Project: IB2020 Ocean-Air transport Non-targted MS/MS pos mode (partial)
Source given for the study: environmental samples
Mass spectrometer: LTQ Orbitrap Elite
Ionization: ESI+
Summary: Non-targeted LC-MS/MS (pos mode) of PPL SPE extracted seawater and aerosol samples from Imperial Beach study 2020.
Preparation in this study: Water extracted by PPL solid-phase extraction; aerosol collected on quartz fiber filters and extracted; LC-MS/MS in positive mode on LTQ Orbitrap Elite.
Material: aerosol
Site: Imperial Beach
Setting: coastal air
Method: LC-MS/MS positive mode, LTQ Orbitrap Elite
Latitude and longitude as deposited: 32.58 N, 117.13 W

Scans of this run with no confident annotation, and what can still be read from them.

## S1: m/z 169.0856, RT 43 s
95.0853: 6 (C7H11+ loss of C2H2O3), 99.0437: 3 (C5H7O2+ loss of C4H6O), 109.0283: 5 (C6H5O2+ loss of C3H8O), 109.0643: 14 (C7H9O+ loss of C2H4O2), 111.0439: 6 (C6H7O2+ loss of C3H6O), 123.0798: 16 (C8H11O+ loss of CH2O2), 127.0748: 11 (C7H11O2+ loss of C2H2O), 141.0542: 14 (C7H9O3+ loss of C2H4), 141.0905: 7 (C8H13O2+ loss of CO), 144.9969: 7, 145.9967: 21, 151.0748: 19 (C9H11O2+ loss of H2O), 163.9768: 5, 169.0853: 100 (precursor)
Call: C9H13O3+; most likely C9H12O3 as [M+H]+. No structure assigned.

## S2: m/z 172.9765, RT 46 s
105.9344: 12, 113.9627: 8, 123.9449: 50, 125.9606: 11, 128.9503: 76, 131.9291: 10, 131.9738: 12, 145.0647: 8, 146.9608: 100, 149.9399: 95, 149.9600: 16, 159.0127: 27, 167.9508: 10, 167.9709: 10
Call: Reads as inorganic or metal-containing ion.

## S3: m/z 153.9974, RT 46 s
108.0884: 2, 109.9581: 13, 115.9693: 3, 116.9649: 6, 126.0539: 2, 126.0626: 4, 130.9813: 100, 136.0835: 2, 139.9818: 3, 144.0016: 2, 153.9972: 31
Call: Reads as inorganic or metal-containing ion.

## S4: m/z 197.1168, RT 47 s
107.0851: 7 (C8H11+ loss of C3H6O3), 109.0642: 7 (C7H9O+ loss of C4H8O2), 133.1006: 8 (C10H13+ loss of CH2O2 + H2O), 135.1164: 17 (C10H15+ loss of CH2O3), 137.0595: 11 (C8H9O2+ loss of C3H8O), 137.0954: 10 (C9H13O+ loss of C2H4O2), 151.0381: 6, 151.0752: 10 (C9H11O2+ loss of C2H6O), 151.1113: 9 (C10H15O+ loss of CH2O2), 155.0698: 8 (C8H11O3+ loss of C3H6), 161.0955: 9 (C11H13O+ loss of 2 H2O), 179.0703: 12, 179.1062: 51 (C11H15O2+ loss of H2O), 197.1162: 100 (precursor)
Call: Likely Loliolide, CC1(C)CC(O)CC2(C)OC(=O)C=C12 or a close isomer (C11H16O3, [M+H]+). Likely class: Benzofurans.
Candidates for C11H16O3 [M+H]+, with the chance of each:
  Loliolide, CC1(C)CC(O)CC2(C)OC(=O)C=C12, p=0.42
  none of these, p=0.58

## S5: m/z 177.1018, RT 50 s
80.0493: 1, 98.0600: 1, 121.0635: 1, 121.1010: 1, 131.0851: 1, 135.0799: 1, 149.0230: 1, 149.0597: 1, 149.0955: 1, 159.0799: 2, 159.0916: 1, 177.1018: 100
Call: Best ion formula, uncertain: C10H13N2O+.

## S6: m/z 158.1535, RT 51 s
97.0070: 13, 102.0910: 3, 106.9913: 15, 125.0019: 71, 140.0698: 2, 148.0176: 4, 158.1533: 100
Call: Best ion formula, uncertain: C9H20NO+. This spectrum alone may not be enough to confirm it.

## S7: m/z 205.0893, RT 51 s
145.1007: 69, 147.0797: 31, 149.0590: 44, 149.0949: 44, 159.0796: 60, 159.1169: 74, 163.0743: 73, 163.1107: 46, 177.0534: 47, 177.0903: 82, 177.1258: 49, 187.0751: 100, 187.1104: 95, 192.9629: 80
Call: Likely calcium adduct ion: CaC11H17O+.

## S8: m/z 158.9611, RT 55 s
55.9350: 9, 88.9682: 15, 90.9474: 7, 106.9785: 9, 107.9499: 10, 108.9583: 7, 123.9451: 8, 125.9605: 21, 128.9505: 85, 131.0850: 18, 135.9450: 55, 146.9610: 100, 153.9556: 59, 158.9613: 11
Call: Reads as inorganic or metal-containing ion.

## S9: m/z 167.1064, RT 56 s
93.0693: 6 (C7H9+ loss of C3H6O2), 107.0852: 14 (C8H11+ loss of C2H4O2), 121.0642: 15 (C8H9O+ loss of C2H6O), 121.1006: 12 (C9H13+ loss of CH2O2), 125.0591: 12 (C7H9O2+ loss of C3H6), 125.0955: 8 (C8H13O+ loss of C2H2O), 129.9847: 6, 139.0752: 20 (C8H11O2+ loss of C2H4), 143.9665: 11, 144.0008: 35, 149.0587: 13, 149.0957: 18 (C10H13O+ loss of H2O), 165.0696: 6, 167.1055: 100 (precursor)
Call: C10H15O2+; most likely C10H14O2 as [M+H]+. No structure assigned.
Candidates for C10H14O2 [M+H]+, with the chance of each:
  Camphorquinone, CC12CCC(C(=O)C1=O)C2(C)C, p=0.04
  Oxocamphor, CC1(C)C2CCC1(C=O)C(=O)C2, p=0.04
  C=C(C)C1CC(=O)C2(C)OC2C1, p=0.04
  6a-hydroxy-3,6-dimethyl-1,3,3a,4-tetrahydropentalen-2-one, CC1=CCC2C(C)C(=O)CC12O, p=0.03
  none of these, p=0.85

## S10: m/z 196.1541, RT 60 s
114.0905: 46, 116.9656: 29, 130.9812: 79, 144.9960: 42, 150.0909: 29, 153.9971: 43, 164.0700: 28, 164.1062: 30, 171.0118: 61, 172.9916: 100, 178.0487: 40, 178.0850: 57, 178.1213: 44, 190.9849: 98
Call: Best ion formula, uncertain: C8H22NO4+. This ion alone may not settle the call.

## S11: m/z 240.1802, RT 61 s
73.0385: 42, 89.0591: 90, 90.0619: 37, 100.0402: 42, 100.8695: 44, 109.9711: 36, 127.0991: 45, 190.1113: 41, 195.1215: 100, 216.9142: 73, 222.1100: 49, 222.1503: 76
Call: Ion formula C10H26NO5+; adduct and structure open. A better scan would help confirm this.

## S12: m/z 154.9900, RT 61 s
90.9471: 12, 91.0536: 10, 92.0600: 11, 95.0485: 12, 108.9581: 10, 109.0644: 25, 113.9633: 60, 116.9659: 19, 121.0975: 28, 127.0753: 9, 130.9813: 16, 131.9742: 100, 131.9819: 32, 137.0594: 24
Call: Likely iron adduct ion: FeC4H7N2O+.

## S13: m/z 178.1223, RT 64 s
58.0657: 1 (C3H8N+), 91.0537: 3 (C7H7+ loss of C4H9NO), 119.0486: 6 (C8H7O+ loss of C3H9N), 119.0850: 5 (C9H11+ loss of C2H5NO), 150.0549: 1, 160.0755: 1, 172.9427: 1, 178.1218: 100 (precursor)
Call: C11H16NO+; most likely C11H15NO as [M+H]+. No structure assigned.
Candidates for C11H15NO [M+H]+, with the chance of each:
  CC(=O)NC(C)Cc1ccccc1, p=0.10
  Mephedrone, CNC(C)C(=O)c1ccc(C)cc1, p=0.04
  none of these, p=0.86

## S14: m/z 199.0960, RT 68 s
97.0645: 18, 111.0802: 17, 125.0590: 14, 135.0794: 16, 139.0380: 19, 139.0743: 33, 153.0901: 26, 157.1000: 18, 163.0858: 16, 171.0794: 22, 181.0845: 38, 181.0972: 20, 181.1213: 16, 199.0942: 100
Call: C10H15O4+; most likely C10H14O4 as [M+H]+. No structure assigned.

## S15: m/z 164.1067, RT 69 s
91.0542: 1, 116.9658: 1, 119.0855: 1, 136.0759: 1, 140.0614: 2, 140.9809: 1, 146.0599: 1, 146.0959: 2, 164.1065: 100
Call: C10H14NO+; most likely C10H13NO as [M+H]+. No structure assigned.

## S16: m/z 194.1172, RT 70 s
72.0809: 4 (C4H10N+), 112.0754: 2 (C6H10NO+ loss of C5H6O), 135.0438: 4 (C8H7O2+ loss of C3H9N), 141.9699: 2, 148.0751: 2 (C9H10NO+ loss of C2H6O), 149.0593: 9 (C9H9O2+ loss of C2H7N), 152.0698: 2 (C8H10NO2+ loss of C3H6), 166.0855: 2 (C9H12NO2+ loss of C2H4), 170.9726: 4, 176.0346: 3, 176.0703: 2, 176.1060: 5 (C11H14NO+ loss of H2O), 176.1429: 2, 194.1165: 100 (precursor)
Call: C11H16NO2+; most likely C11H15NO2 as [M+H]+. No structure assigned.

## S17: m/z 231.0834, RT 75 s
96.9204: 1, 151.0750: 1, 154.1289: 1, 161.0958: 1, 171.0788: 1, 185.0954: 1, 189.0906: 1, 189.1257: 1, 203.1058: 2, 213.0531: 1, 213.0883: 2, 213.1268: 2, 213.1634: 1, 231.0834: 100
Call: Ion formula C8H16NaO6+; adduct and structure open. This ion alone may not settle the call.

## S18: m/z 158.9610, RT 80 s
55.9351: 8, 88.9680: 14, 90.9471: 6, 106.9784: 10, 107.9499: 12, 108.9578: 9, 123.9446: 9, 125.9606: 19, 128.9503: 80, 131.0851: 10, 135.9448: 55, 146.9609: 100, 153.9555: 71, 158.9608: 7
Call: Reads as inorganic or metal-containing ion.

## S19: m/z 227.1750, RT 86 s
83.0847: 2, 100.1116: 60 (C6H14N+), 116.0698: 2, 117.1380: 3 (C6H17N2+), 171.0791: 2, 199.0744: 2, 199.1108: 2, 201.0420: 3, 209.0782: 3, 209.0938: 3, 209.1645: 37 (C12H21N2O+ loss of H2O), 216.8904: 3, 219.0533: 3, 227.1749: 100 (precursor)
Call: C12H23N2O2+; most likely C12H22N2O2 as [M+H]+. No structure assigned. A better scan would help confirm this.

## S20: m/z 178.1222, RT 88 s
55.0705: 1, 59.0614: 1, 89.9180: 1, 91.0535: 4 (C7H7+ loss of C4H9NO), 119.0487: 2 (C8H7O+ loss of C3H9N), 119.0850: 6 (C9H11+ loss of C2H5NO), 122.8965: 1, 136.0751: 1 (C8H10NO+ loss of C3H6), 136.0855: 1, 150.0545: 1, 160.0752: 2, 160.1117: 1 (C11H14N+ loss of H2O), 172.9420: 1, 178.1217: 100 (precursor)
Call: Ion formula C11H16NO+; adduct and structure open. A better scan would help confirm this.

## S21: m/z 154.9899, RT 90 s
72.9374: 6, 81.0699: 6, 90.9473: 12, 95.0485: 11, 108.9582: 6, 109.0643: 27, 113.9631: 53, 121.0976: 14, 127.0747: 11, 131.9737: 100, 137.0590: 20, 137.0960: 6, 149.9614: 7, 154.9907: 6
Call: Reads as inorganic or metal-containing ion.

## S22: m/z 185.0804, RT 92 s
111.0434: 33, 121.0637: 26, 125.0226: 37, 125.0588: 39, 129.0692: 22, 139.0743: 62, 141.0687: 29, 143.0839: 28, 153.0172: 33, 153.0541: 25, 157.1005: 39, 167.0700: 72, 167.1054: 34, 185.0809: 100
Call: Ion formula C9H13O4+; adduct and structure open. A better scan would help confirm this.

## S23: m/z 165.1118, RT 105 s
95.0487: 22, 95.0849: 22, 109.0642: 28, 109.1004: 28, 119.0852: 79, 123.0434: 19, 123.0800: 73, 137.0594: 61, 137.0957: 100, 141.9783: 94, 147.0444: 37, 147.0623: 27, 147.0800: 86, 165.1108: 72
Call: Ion formula C7H17O4+; adduct and structure open. A better scan would help confirm this.

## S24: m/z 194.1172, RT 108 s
72.0804: 2 (C4H10N+), 112.0747: 1 (C6H10NO+ loss of C5H6O), 134.0954: 1 (C9H12N+ loss of C2H4O2), 135.0437: 2 (C8H7O2+ loss of C3H9N), 141.9692: 1, 148.1115: 2 (C10H14N+ loss of CH2O2), 149.0591: 3 (C9H9O2+ loss of C2H7N), 166.0198: 1, 166.0961: 1, 170.9725: 2, 176.0334: 2, 176.0700: 2, 176.1064: 19 (C11H14NO+ loss of H2O), 194.1168: 100 (precursor)
Call: C11H16NO2+; most likely C11H15NO2 as [M+H]+. No structure assigned.

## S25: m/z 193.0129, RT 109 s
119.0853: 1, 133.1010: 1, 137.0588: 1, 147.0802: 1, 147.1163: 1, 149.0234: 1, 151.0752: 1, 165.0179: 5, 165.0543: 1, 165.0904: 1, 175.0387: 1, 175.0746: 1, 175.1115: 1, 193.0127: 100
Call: Best ion formula, uncertain: C9H5O5+. A better scan would help confirm this.

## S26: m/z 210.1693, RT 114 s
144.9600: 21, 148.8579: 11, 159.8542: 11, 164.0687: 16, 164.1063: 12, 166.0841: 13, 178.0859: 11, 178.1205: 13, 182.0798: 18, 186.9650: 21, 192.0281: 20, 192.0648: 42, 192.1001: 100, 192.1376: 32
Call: Best ion formula, uncertain: C9H24NO4+. This ion alone may not settle the call.

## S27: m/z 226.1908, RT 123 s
91.0537: 2, 96.0803: 1, 113.1068: 9 (C6H13N2+), 114.0908: 6 (C6H12NO+), 166.0853: 2, 194.0446: 2, 208.0607: 1, 208.0962: 3, 208.1335: 2, 208.1810: 2, 209.1641: 59 (C12H21N2O+ loss of NH3), 226.1915: 100 (precursor)
Call: Best ion formula, uncertain: C12H24N3O+. This spectrum alone may not be enough to confirm it.

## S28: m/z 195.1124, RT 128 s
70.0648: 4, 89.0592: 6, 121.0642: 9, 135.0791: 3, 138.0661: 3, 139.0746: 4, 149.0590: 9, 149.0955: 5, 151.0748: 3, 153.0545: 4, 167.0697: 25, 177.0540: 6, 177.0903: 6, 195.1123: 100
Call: C10H15N2O2+; most likely C10H14N2O2 as [M+H]+. No structure assigned.

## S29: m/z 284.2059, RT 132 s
89.0592: 40 (C4H9O2+), 107.0697: 4, 133.0855: 66 (C6H13O3+), 151.0960: 9 (C6H15O4+), 177.1116: 14, 195.1222: 7 (C8H19O5+ loss of C4H11NO), 239.1482: 100 (C10H23O6+ loss of C2H7N)
Call: [M+NH4]+ of C12H26O6; best candidate, uncertain: 3,6,9,12,15-Pentaoxaheptadecan-1-ol, CCOCCOCCOCCOCCOCCO. Likely class: Organooxygen compounds.
Candidates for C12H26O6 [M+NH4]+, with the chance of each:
  3,6,9,12,15-Pentaoxaheptadecan-1-ol, CCOCCOCCOCCOCCOCCO, p=0.55
  none of these, p=0.45
